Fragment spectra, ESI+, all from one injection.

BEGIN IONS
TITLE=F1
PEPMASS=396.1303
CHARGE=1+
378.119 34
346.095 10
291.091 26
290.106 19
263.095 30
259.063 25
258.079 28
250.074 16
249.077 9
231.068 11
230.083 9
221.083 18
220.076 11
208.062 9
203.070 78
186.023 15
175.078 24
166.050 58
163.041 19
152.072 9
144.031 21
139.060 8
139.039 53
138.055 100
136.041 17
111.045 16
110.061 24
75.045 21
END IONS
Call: Reads as calcium adduct ion (CaC15H27NO7Na+). Estimated probability 0.64. Eluted at 1.0 min.

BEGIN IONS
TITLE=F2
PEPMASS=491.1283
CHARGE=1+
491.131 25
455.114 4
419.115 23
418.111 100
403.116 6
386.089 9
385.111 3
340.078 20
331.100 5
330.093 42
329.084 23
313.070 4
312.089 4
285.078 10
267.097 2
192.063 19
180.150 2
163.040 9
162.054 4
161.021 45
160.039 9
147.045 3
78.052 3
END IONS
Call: No formula scored well. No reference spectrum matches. Eluted at 1.0 min.

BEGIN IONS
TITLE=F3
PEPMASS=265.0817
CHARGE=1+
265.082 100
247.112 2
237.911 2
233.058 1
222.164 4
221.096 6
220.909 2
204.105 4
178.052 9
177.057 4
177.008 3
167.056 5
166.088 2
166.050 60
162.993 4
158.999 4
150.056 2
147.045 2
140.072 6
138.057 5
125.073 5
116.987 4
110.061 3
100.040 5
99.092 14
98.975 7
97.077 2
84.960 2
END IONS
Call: Likely formula C12H12N2O5 ([M+H]+, ion C12H13N2O5+). This scan alone may not settle the call. Estimated probability 0.80. Eluted at 1.0 min.
Peak formulas, by exact mass: 110.061 = C6H8NO+; 166.050 = C8H8NO3+ (loss of C4H5NO2); 265.082 = C12H13N2O5+ precursor

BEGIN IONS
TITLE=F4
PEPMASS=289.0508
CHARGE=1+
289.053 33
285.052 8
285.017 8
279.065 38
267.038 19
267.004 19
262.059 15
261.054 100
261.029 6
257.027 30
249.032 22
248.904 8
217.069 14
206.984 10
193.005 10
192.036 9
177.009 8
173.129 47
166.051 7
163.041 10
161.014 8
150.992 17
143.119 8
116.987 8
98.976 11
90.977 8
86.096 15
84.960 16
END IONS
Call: Reads as iron adduct ion (FeC12H18O3Na+). Estimated probability 0.84. Eluted at 1.1 min.

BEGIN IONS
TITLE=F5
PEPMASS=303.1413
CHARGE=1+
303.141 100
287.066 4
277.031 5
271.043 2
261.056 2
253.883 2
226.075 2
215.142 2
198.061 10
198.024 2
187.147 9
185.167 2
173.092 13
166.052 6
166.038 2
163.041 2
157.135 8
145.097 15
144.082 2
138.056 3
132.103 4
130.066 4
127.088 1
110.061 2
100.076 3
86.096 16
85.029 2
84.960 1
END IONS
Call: Small ions: 173.092 C7H13N2O3+, 145.097 C6H13N2O2+, 100.076 C5H10NO+, 86.096 C5H12N+. No formula scored well. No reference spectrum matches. Eluted at 1.1 min.

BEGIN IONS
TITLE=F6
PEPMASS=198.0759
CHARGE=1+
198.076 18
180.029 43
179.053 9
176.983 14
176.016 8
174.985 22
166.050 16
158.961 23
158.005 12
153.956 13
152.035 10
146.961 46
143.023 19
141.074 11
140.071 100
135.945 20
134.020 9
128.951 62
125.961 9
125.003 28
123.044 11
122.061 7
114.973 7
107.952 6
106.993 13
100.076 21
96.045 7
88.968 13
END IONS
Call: Tentative composition C9H12NO4+. This scan alone may not settle the call. Much of the strong signal is not assigned to this ion. Eluted at 1.1 min.

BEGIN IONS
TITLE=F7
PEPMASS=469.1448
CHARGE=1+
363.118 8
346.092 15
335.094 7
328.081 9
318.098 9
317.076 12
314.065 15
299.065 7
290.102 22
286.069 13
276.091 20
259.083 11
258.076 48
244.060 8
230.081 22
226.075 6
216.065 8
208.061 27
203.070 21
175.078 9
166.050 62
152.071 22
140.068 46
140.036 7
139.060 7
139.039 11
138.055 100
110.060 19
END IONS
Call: Candidate ion formulas, none certain: C20H25N2O11+ (90% of fragment height). If right, neutral C20H24N2O11, [M+H]+. Under C20H25N2O11+: peaks explained: 363.118 C17H19N2O7+, 346.092 C17H16NO7+, 328.081 C17H14NO6+, 318.098 C16H16NO6+, 317.076 C15H13N2O6+, 290.102 C15H16NO5+, 259.083 C11H15O7+, 258.076 C14H12NO4+, 244.060 C13H10NO4+, 230.081 C13H12NO3+, 216.065 C12H10NO3+, 208.061 C10H10NO4+, 203.070 C12H11O3+, 166.050 C8H8NO3+, 152.071 C8H10NO2+, 139.039 C7H7O3+, 138.055 C7H8NO2+, 110.060 C6H8NO+. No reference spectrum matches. Eluted at 1.1 min.

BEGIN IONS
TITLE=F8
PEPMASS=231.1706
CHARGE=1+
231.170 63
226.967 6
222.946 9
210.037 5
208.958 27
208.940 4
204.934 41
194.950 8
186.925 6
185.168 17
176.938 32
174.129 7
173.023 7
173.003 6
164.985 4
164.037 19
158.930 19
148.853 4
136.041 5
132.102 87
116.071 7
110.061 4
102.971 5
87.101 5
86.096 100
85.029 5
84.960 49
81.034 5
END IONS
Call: Likely formula C11H22N2O3 ([M+H]+, ion C11H23N2O3+). Eluted at 1.2 min.

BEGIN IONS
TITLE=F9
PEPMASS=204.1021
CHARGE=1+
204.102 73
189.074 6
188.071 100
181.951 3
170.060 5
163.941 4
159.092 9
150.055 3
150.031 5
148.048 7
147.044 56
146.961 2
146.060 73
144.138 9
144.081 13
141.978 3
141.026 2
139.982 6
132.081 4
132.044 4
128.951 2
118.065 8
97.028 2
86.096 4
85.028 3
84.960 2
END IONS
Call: Tentative composition C12H14NO2+. Estimated probability 0.78. Eluted at 1.2 min.
Possible structures (probability): 26% N-cyclopropyl-3-(4-hydroxyphenyl)prop-2-enamide, O=C(C=Cc1ccc(O)cc1)NC1CC1 as [M+H]+; 10% CC(CO)NC(=O)C=Cc1ccc(O)cc1 as [M+H-H2O]+; 8% 3-(4-hydroxyphenyl)-N-[(2R)-2-hydroxypropyl]prop-2-enamide, CC(O)CNC(=O)C=Cc1ccc(O)cc1 as [M+H-H2O]+; 56% none of these
Peak formulas, by exact mass: 118.065 = C8H8N+ (loss of C4H6O2); 144.081 = C10H10N+ (loss of C2H4O2); 146.060 = C9H8NO+ (loss of C3H6O); 147.044 = C9H7O2+ (loss of C3H7N); 170.060 = C11H8NO+ (loss of CH6O); 188.071 = C11H10NO2+ (loss of CH4); 204.102 = C12H14NO2+ precursor

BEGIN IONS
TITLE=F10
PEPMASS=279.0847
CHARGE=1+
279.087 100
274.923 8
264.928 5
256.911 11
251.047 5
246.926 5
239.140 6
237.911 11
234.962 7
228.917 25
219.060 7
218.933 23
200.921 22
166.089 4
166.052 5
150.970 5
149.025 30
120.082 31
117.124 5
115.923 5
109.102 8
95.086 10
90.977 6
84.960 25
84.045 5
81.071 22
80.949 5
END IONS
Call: Small ions: 109.102 C8H13+, 95.086 C7H11+, 84.045 C4H6NO+, 81.071 C6H9+. No formula scored well. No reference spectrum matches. Eluted at 1.2 min.

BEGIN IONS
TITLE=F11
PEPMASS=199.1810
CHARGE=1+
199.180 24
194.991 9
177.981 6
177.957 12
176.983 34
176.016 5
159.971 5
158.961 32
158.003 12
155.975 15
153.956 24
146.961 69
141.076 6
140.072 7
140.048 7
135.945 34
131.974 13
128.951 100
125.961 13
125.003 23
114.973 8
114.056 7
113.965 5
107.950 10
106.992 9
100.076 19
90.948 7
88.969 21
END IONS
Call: Tentative composition C11H23N2O+. The call may need more than this one scan. Much of the strong signal is not assigned to this ion. Eluted at 1.2 min.

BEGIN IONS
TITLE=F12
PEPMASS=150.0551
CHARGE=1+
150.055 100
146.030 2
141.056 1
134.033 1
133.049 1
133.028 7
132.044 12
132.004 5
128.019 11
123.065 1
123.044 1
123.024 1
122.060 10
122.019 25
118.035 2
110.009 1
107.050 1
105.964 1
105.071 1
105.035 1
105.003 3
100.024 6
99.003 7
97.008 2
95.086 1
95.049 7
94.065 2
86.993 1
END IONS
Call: Likely formula C8H7NO2 ([M+H]+, ion C8H8NO2+). Eluted at 1.2 min.

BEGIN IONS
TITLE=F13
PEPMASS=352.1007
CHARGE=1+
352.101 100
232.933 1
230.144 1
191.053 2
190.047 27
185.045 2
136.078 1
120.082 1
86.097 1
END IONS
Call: Tentative composition C14H19NNaO8+. Another ion of the same compound would help confirm this. Estimated probability 0.88. Eluted at 1.2 min.
Peak formulas, by exact mass: 185.045 = C8H9O5+; 190.047 = C8H9NNaO3+; 352.101 = C14H19NNaO8+ precursor

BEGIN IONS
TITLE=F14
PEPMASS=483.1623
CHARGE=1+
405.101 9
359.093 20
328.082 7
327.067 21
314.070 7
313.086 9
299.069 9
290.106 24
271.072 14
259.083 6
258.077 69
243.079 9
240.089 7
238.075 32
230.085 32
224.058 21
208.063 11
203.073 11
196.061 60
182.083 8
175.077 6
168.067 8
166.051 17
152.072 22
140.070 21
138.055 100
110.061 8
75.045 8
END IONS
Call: Tentative composition C21H27N2O11+. Estimated probability 0.62. Eluted at 1.2 min.
Peak formulas, by exact mass: 75.045 = C3H7O2+; 138.055 = C7H8NO2+; 140.070 = C7H10NO2+; 196.061 = C9H10NO4+; 203.073 = C15H9N+•; 208.063 = C13H8N2O+•; 224.058 = C13H8N2O2+•; 230.085 = C16H10N2+•; 238.075 = C14H10N2O2+•; 258.077 = C14H12NO4+; 271.072 = C14H11N2O4+; 290.106 = C18H14N2O2+•; 313.086 = C9H17N2O10+; 327.067 = C9H15N2O11+

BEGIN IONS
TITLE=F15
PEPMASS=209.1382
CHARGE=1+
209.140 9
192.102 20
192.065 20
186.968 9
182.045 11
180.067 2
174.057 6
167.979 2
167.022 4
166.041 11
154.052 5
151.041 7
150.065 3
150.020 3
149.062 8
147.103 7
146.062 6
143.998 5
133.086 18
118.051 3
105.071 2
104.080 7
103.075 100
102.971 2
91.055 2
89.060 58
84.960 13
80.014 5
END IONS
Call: Tentatively COCCOCCOCCOCCO (C9H20O5, [M+H]+). Class: Organooxygen compounds. Estimated probability 0.68. Eluted at 1.2 min.
Possible structures for C9H20O5 [M+H]+ (probability): 68% COCCOCCOCCOCCO; 32% none of these
Peak formulas, by exact mass: 89.060 = C4H9O2+; 103.075 = C5H11O2+; 133.086 = C6H13O3+ (loss of C3H8O2); 209.140 = C9H21O5+ precursor

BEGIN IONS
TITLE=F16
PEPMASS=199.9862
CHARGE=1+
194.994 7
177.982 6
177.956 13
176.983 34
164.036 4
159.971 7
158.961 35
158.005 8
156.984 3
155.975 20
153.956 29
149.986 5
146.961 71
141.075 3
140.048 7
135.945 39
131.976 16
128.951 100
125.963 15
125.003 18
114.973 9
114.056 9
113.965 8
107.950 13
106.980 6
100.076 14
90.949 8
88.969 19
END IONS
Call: Likely inorganic or metal-containing ion. Estimated probability 0.80. Eluted at 1.2 min.

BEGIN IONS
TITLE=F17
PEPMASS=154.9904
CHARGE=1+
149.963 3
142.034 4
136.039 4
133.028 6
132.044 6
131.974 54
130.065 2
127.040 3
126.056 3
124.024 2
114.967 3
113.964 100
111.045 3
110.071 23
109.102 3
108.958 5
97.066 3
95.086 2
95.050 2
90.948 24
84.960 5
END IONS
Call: Likely inorganic or metal-containing ion. Estimated probability 0.80. Eluted at 1.2 min.

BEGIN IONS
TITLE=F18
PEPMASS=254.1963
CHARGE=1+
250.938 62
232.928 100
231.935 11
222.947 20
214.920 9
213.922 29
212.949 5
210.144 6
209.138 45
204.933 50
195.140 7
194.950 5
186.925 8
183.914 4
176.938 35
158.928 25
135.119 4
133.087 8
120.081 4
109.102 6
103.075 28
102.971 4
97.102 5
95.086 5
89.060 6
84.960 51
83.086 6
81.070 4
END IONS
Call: Tentative composition C11H28NO5+. This scan alone may not settle the call. Much of the strong signal is not assigned to this ion. Eluted at 1.3 min.

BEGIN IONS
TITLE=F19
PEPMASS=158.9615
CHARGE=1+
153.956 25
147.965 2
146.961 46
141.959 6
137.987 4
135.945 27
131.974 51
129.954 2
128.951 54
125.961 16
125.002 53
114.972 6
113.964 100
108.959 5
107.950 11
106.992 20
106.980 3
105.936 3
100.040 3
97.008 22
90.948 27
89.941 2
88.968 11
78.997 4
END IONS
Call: Likely inorganic or metal-containing ion. Estimated probability 0.80. Eluted at 1.3 min.

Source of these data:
Organism: Zea mays with Bacillus subtilis
Mass spectrometer: Q-Exactive
Preparation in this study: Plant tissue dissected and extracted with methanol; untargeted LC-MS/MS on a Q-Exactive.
Sample: treatment: Bacillus subtilis inoculation; extract: methanol; material: corn plant tissue
Title: Corn-Bacillus Interaction V
Tags: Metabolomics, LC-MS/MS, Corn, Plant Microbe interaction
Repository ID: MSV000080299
